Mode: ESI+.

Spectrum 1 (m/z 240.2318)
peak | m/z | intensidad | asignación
1 | 98.0963 | 2 | 
2 | 100.1119 | 52 | C6H14N+ (C9H16O lost)
3 | 123.1166 | 3 | C9H15+ (C6H15NO lost)
4 | 125.1070 | 1 | 
5 | 141.1270 | 4 | C9H17O+ (C6H13N lost)
6 | 164.1428 | 3 | 
7 | 180.1741 | 1 | 
8 | 181.1694 | 19 | 
9 | 240.2314 | 100 | C15H30NO+ precursor
Call: Best ion formula, uncertain: C15H30NO+. RT = 77.9 min

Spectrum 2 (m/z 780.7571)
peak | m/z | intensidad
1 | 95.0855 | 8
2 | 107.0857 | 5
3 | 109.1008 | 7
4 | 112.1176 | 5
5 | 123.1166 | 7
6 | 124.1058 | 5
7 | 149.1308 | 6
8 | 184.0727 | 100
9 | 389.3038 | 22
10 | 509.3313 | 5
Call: Fragments with one fitting formula: 123.1166 C9H15+, 109.1008 C8H13+, 95.0855 C7H11+. RT = 75.9 min

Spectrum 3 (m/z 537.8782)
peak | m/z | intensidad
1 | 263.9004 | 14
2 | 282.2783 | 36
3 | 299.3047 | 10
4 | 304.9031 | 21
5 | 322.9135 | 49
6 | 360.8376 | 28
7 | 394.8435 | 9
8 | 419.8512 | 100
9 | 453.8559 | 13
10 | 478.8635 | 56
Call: Likely inorganic or metal-containing ion. RT = 80.3 min

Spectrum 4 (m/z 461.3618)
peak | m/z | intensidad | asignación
1 | 95.0857 | 7 | C7H11+
2 | 106.8813 | 4 | 
3 | 109.1011 | 6 | C8H13+
4 | 121.1011 | 6 | C9H13+
5 | 123.0409 | 7 | 
6 | 123.1163 | 8 | C9H15+
7 | 149.0228 | 100 | C8H5O3+
8 | 181.0829 | 8 | 
9 | 255.1197 | 16 | 
10 | 269.1351 | 6 | 
Call: Ion C29H49O4+, likely [M+H]+ of C29H48O4; structure open. A better scan would help confirm this. RT = 78.3 min

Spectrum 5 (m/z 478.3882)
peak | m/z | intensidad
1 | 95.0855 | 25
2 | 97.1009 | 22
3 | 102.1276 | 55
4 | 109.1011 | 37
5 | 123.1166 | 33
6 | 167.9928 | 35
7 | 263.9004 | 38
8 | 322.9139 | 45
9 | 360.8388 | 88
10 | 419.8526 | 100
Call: Best ion formula, uncertain: C29H52NO4+. Another ion of the same compound would help confirm this. RT = 76.2 min

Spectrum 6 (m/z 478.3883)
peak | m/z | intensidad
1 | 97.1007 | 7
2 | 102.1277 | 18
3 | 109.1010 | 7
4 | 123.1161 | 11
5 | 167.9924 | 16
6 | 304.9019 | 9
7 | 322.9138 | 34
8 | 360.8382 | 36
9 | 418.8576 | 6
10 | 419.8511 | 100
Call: Best ion formula, uncertain: C29H52NO4+. A better scan would help confirm this. Some main peaks are unassigned, so the spectrum may be mixed. RT = 77.2 min

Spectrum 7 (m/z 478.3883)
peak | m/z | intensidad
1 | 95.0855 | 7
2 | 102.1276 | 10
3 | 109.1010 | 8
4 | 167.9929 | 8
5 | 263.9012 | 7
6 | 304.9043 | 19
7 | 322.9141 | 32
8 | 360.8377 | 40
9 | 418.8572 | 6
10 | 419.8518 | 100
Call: Best ion formula, uncertain: C29H52NO4+. A better scan would help confirm this. Some main peaks are unassigned, so the spectrum may be mixed. RT = 80.4 min

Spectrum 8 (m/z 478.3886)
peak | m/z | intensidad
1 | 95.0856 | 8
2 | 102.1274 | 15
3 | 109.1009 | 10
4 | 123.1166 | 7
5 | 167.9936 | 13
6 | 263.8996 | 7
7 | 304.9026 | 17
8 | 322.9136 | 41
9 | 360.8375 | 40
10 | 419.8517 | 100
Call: Best ion formula, uncertain: C29H52NO4+. A better scan would help confirm this. Some main peaks are unassigned, so the spectrum may be mixed. RT = 78.3 min

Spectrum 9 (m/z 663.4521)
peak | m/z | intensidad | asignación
1 | 338.3778 | 4 | 
2 | 356.3879 | 19 | 
3 | 357.3905 | 4 | 
4 | 439.1982 | 4 | 
5 | 495.2641 | 63 | C30H40O4P+ (C12H24 lost)
6 | 538.5898 | 28 | 
7 | 539.5930 | 20 | 
8 | 551.3270 | 100 | C34H48O4P+ (C8H16 lost)
9 | 607.3891 | 63 | C38H56O4P+ (C4H8 lost)
10 | 663.4526 | 17 | C42H64O4P+ precursor
Call: Likely Tris(2,4-di-tert-butylphenyl)phosphate, CC(C)(C)c1ccc(OP(=O)(Oc2ccc(C(C)(C)C)cc2C(C)(C)C)Oc2ccc(C(C)(C)C)cc2C(C)(C)C)c(C(C)(C)C)c1 or a close isomer (C42H63O4P, [M+H]+). Likely class: Organic phosphoric acids and derivatives. RT = 76.0 min.
Candidates for C42H63O4P [M+H]+, with the chance of each: Tris(2,4-di-tert-butylphenyl)phosphate, CC(C)(C)c1ccc(OP(=O)(Oc2ccc(C(C)(C)C)cc2C(C)(C)C)Oc2ccc(C(C)(C)C)cc2C(C)(C)C)c(C(C)(C)C)c1, p=0.47; tris(3,5-ditert-butylphenyl) phosphate, CC(C)(C)c1cc(OP(=O)(Oc2cc(C(C)(C)C)cc(C(C)(C)C)c2)Oc2cc(C(C)(C)C)cc(C(C)(C)C)c2)cc(C(C)(C)C)c1, p=0.04; something else, p=0.49

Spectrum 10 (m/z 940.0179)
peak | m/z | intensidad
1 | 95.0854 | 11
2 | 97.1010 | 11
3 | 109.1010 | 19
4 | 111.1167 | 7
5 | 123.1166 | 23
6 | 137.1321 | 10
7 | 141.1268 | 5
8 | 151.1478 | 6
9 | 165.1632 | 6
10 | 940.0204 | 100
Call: Fragments with one fitting formula: 165.1632 C12H21+, 151.1478 C11H19+, 137.1321 C10H17+, 123.1166 C9H15+, 111.1167 C8H15+, 109.1010 C8H13+, 97.1010 C7H13+, 95.0854 C7H11+. RT = 75.9 min

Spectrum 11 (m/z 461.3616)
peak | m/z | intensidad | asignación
1 | 95.0852 | 8 | C7H11+
2 | 97.1010 | 5 | C7H13+
3 | 109.1011 | 10 | C8H13+
4 | 123.0411 | 8 | 
5 | 123.0797 | 5 | C8H11O+
6 | 123.1163 | 7 | C9H15+
7 | 149.0228 | 100 | C8H5O3+
8 | 181.0835 | 5 | 
9 | 255.1197 | 9 | 
10 | 387.1680 | 6 | 
Call: [M+H]+ of C29H48O4; a weak lead is 1-O-decyl 2-O-(9-methyldecyl) benzene-1,2-dicarboxylate, CCCCCCCCCCOC(=O)c1ccccc1C(=O)OCCCCCCCCC(C)C or something close to it. Likely class: Benzene and substituted derivatives. A better scan would help confirm this. RT = 77.3 min.
Candidates for C29H48O4 [M+H]+, with the chance of each: 1-O-decyl 2-O-undecyl benzene-1,2-dicarboxylate, CCCCCCCCCCCOC(=O)c1ccccc1C(=O)OCCCCCCCCCC, p=0.22; CCCCCCCCCCCCCCOC(=O)c1ccccc1C(=O)OC(C(C)C)C(C)C, p=0.04; 2-O-heptan-2-yl 1-O-tetradecyl benzene-1,2-dicarboxylate, CCCCCCCCCCCCCCOC(=O)c1ccccc1C(=O)OC(C)CCCCC, p=0.03; 1-O-decyl 2-O-(9-methyldecyl) benzene-1,2-dicarboxylate, CCCCCCCCCCOC(=O)c1ccccc1C(=O)OCCCCCCCCC(C)C, p=0.03; something else, p=0.68

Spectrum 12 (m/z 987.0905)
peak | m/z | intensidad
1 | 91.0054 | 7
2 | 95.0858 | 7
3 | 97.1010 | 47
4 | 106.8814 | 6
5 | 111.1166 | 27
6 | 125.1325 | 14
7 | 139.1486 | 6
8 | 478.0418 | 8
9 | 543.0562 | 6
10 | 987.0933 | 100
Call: Fragments with one fitting formula: 139.1486 C10H19+, 125.1325 C9H17+, 111.1166 C8H15+, 97.1010 C7H13+, 95.0858 C7H11+. RT = 76.5 min

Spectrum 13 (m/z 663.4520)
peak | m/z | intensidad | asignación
1 | 284.3301 | 4 | 
2 | 340.3928 | 3 | 
3 | 356.3888 | 4 | 
4 | 439.2017 | 4 | 
5 | 495.2641 | 66 | C30H40O4P+ (C12H24 lost)
6 | 551.3268 | 100 | C34H48O4P+ (C8H16 lost)
7 | 607.3893 | 63 | C38H56O4P+ (C4H8 lost)
8 | 663.4528 | 14 | C42H64O4P+ precursor
Call: Likely Tris(2,4-di-tert-butylphenyl)phosphate, CC(C)(C)c1ccc(OP(=O)(Oc2ccc(C(C)(C)C)cc2C(C)(C)C)Oc2ccc(C(C)(C)C)cc2C(C)(C)C)c(C(C)(C)C)c1 or a close isomer (C42H63O4P, [M+H]+). Likely class: Organic phosphoric acids and derivatives. RT = 77.0 min.
Candidates for C42H63O4P [M+H]+, with the chance of each: Tris(2,4-di-tert-butylphenyl)phosphate, CC(C)(C)c1ccc(OP(=O)(Oc2ccc(C(C)(C)C)cc2C(C)(C)C)Oc2ccc(C(C)(C)C)cc2C(C)(C)C)c(C(C)(C)C)c1, p=0.49; tris(3,5-ditert-butylphenyl) phosphate, CC(C)(C)c1cc(OP(=O)(Oc2cc(C(C)(C)C)cc(C(C)(C)C)c2)Oc2cc(C(C)(C)C)cc(C(C)(C)C)c2)cc(C(C)(C)C)c1, p=0.04; something else, p=0.47

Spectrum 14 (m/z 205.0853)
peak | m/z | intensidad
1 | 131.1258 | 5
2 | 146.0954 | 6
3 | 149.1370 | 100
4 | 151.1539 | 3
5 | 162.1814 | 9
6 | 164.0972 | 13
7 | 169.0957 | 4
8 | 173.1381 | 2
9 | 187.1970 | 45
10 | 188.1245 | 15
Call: The ion is C12H13O3+. A better scan would help confirm this. Some main peaks are unassigned, so the spectrum may be mixed. RT = 76.5 min

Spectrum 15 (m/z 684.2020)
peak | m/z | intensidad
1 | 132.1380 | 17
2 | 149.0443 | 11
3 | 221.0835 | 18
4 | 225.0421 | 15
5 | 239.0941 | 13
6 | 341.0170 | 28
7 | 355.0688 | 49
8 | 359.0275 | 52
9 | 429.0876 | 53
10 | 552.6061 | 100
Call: Likely siloxane background ion. RT = 80.9 min

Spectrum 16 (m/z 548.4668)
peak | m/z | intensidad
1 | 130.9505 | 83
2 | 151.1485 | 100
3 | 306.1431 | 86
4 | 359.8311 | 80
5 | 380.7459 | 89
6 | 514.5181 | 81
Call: Best ion formula, uncertain: C34H62NO4+. RT = 79.5 min

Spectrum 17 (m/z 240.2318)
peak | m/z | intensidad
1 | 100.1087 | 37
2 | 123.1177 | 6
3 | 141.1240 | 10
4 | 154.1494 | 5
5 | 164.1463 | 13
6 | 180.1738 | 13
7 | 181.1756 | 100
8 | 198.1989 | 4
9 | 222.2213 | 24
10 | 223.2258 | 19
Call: Best ion formula, uncertain: C15H30NO+. Some main peaks are unassigned, so the spectrum may be mixed. RT = 79.0 min

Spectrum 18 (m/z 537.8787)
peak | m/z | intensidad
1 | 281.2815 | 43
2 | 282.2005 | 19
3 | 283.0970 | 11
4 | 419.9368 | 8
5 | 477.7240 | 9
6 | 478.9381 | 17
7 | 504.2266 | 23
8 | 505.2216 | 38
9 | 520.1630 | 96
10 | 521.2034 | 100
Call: Likely inorganic or metal-containing ion. A better scan would help confirm this. RT = 79.3 min

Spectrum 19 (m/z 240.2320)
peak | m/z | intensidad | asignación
1 | 98.0963 | 1 | C6H12N+ (C9H18O lost)
2 | 100.1120 | 21 | C6H14N+ (C9H16O lost)
3 | 123.1167 | 1 | C9H15+ (C6H15NO lost)
4 | 141.1270 | 2 | C9H17O+ (C6H13N lost)
5 | 143.1175 | 1 | 
6 | 164.1429 | 2 | 
7 | 180.1743 | 1 | 
8 | 181.1694 | 16 | 
9 | 223.1799 | 1 | 
10 | 240.2315 | 100 | C15H30NO+ precursor
Call: Best ion formula, uncertain: C15H30NO+. RT = 80.0 min

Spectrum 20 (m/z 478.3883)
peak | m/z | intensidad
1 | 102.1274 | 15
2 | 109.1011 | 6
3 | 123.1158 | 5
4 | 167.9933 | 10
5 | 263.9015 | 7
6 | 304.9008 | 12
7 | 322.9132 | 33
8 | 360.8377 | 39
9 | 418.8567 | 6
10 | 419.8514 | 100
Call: Best ion formula, uncertain: C29H52NO4+. A better scan would help confirm this. Some main peaks are unassigned, so the spectrum may be mixed. RT = 79.3 min

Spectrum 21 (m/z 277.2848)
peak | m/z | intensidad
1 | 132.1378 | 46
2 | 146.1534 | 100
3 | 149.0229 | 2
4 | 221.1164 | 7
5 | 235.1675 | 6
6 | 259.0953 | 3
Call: Fragments with one fitting formula: 146.1534 C8H20NO+, 132.1378 C7H18NO+. RT = 80.1 min

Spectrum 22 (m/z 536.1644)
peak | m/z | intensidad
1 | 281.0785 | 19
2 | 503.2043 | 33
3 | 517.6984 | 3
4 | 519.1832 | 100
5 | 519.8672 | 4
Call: Likely siloxane background ion. A better scan would help confirm this. RT = 80.5 min

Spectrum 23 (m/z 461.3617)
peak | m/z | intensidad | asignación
1 | 95.0854 | 7 | C7H11+
2 | 97.1006 | 5 | C7H13+
3 | 109.1007 | 7 | C8H13+
4 | 123.0802 | 7 | C8H11O+
5 | 123.1166 | 9 | C9H15+
6 | 149.0229 | 100 | C8H5O3+
7 | 181.0833 | 6 | 
8 | 183.0622 | 5 | 
9 | 222.9758 | 5 | 
10 | 255.1189 | 11 | 
Call: Best ion formula, uncertain: C29H49O4+. A better scan would help confirm this. RT = 79.4 min.
Candidates for C29H48O4 [M+H]+, with the chance of each: 1-O-decyl 2-O-undecyl benzene-1,2-dicarboxylate, CCCCCCCCCCCOC(=O)c1ccccc1C(=O)OCCCCCCCCCC, p=0.13; 2-henicosoxycarbonylbenzoic acid, CCCCCCCCCCCCCCCCCCCCCOC(=O)c1ccccc1C(=O)O, p=0.04; something else, p=0.83

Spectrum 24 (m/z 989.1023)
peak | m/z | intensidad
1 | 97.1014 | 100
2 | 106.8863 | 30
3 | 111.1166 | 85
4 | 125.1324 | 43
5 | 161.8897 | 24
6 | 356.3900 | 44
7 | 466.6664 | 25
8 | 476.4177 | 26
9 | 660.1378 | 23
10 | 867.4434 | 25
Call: Best ion formula, uncertain: C48H29O24+. RT = 75.5 min

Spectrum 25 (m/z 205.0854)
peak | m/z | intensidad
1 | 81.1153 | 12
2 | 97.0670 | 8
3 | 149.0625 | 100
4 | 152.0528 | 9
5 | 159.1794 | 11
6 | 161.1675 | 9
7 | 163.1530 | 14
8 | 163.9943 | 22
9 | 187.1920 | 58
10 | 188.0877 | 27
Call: Best ion formula, uncertain: C12H13O3+. A better scan would help confirm this. Some main peaks are unassigned, so the spectrum may be mixed. RT = 77.5 min

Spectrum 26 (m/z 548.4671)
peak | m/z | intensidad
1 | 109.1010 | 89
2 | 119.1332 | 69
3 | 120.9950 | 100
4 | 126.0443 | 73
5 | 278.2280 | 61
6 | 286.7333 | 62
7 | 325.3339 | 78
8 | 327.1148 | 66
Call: Best ion formula, uncertain: C34H62NO4+. RT = 80.6 min

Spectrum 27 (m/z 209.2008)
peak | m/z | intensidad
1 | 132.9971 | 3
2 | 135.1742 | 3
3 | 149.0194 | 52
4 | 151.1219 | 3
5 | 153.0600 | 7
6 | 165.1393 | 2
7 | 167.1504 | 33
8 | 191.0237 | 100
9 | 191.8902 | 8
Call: The ion is C13H25N2+. A better scan would help confirm this. Some main peaks are unassigned, so the spectrum may be mixed. RT = 76.8 min

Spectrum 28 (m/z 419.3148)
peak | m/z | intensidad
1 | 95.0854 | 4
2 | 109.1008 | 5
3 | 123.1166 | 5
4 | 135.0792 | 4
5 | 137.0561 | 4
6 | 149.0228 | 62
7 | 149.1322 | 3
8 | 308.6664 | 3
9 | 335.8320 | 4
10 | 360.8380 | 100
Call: Ion C26H43O4+, likely [M+H]+ of C26H42O4; structure open. Some main peaks are unassigned, so the spectrum may be mixed. RT = 80.6 min

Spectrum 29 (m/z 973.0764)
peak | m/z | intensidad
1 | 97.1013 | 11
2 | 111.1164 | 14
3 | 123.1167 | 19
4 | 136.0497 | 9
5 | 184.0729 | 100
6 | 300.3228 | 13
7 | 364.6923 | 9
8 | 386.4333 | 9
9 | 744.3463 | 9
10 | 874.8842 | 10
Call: Fragments with one fitting formula: 123.1167 C9H15+, 111.1164 C8H15+, 97.1013 C7H13+. RT = 76.1 min

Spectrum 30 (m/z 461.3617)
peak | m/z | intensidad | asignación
1 | 95.0855 | 6 | C7H11+
2 | 109.1010 | 11 | C8H13+
3 | 123.0410 | 6 | 
4 | 123.0802 | 6 | C8H11O+
5 | 123.1170 | 7 | C9H15+
6 | 149.0229 | 100 | C8H5O3+
7 | 181.0833 | 7 | 
8 | 255.1197 | 20 | 
9 | 269.1346 | 5 | 
10 | 461.3560 | 10 | 
Call: Ion C29H49O4+, likely [M+H]+ of C29H48O4; structure open. Likely class: Benzene and substituted derivatives. A better scan would help confirm this. RT = 80.4 min.
Candidates for C29H48O4 [M+H]+, with the chance of each: 1-O-decyl 2-O-undecyl benzene-1,2-dicarboxylate, CCCCCCCCCCCOC(=O)c1ccccc1C(=O)OCCCCCCCCCC, p=0.19; 2-henicosoxycarbonylbenzoic acid, CCCCCCCCCCCCCCCCCCCCCOC(=O)c1ccccc1C(=O)O, p=0.09; something else, p=0.72

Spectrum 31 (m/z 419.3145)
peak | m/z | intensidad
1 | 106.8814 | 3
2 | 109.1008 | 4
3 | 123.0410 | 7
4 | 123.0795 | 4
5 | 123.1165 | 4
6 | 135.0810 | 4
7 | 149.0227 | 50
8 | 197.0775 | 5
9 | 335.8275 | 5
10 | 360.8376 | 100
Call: Ion C26H43O4+, likely [M+H]+ of C26H42O4; structure open. Some main peaks are unassigned, so the spectrum may be mixed. RT = 79.5 min

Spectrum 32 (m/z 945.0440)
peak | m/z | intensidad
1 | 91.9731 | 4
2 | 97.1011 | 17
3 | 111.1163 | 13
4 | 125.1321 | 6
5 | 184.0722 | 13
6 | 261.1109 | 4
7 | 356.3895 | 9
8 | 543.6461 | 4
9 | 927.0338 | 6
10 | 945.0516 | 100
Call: Precursor loses H2O to 927.0338. Fragments with one fitting formula: 125.1321 C9H17+, 111.1163 C8H15+, 97.1011 C7H13+. RT = 75.8 min

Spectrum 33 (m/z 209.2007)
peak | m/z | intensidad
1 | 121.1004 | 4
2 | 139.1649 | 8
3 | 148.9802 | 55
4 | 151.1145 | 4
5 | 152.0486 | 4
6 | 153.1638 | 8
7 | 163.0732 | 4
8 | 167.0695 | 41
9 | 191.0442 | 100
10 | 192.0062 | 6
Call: The ion is C13H25N2+. A better scan would help confirm this. Some main peaks are unassigned, so the spectrum may be mixed. RT = 77.8 min

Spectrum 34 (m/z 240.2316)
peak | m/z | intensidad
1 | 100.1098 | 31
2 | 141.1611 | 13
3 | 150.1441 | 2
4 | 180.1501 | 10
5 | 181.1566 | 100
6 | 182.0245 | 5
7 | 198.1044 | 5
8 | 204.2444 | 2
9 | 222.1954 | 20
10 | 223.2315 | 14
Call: Best ion formula, uncertain: C15H30NO+. A better scan would help confirm this. Some main peaks are unassigned, so the spectrum may be mixed. RT = 76.9 min

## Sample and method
Sample origin: Homo sapiens
MS platform: LTQ Orbitrap Velos
Treatment: mock infection (control)
Material: primary lung fibroblasts
Method: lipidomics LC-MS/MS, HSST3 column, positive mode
Time: 36 h
Data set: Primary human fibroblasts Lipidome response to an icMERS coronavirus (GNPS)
